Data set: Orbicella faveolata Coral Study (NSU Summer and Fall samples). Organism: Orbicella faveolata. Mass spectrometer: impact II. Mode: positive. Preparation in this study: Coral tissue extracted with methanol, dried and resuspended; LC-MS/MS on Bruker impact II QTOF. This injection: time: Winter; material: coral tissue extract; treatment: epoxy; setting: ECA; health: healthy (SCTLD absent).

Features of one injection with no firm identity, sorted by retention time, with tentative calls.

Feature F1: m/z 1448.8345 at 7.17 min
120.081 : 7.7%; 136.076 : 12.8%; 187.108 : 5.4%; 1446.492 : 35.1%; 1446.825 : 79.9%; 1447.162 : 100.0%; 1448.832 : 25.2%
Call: By mass alone: 136.076 C8H10NO+, 120.081 C8H10N+. No confident formula. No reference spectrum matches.

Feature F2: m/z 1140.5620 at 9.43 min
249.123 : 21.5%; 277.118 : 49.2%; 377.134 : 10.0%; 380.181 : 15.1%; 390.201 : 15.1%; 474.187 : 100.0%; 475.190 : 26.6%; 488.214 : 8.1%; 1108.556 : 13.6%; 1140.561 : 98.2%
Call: No confident formula. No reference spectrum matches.

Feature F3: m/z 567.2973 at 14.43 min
421.240 : 10.2% = C28H29N4+ (C6H10O4 lost); 422.242 : 4.2%; 479.249 : 7.1%; 494.269 : 8.3% = C33H36NO3+ (CH3N3O lost); 567.297 : 100.0% = C34H39N4O4+ precursor
Call: Tentative composition C34H39N4O4+. This scan alone may not settle the call. Estimated probability 0.74.

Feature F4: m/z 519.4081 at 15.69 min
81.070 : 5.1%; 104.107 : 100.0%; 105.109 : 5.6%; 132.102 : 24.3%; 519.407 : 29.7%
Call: Tentatively LDGCC 18:0, CCCCCCCCCCCCCCCCCC(=O)OCC(O)COC(OCC[N+](C)(C)C)C(=O)[O-] or a related isomer (C28H55NO7, [M+H]+). What was isolated is the M+1 isotope of that ion. Estimated probability 0.51.

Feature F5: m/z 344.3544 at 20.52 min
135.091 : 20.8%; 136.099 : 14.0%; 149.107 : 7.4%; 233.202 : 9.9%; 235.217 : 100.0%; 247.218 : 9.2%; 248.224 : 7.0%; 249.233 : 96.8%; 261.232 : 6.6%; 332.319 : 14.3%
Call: By mass alone: 135.091 C8H11N2+. No confident formula. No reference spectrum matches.

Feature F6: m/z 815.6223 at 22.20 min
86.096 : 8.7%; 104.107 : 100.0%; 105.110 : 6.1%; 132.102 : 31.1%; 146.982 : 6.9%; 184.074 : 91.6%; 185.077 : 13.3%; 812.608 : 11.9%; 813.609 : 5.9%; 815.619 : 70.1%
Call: By mass alone: 104.107 C5H14NO+, 86.096 C5H12N+. No confident formula. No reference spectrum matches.
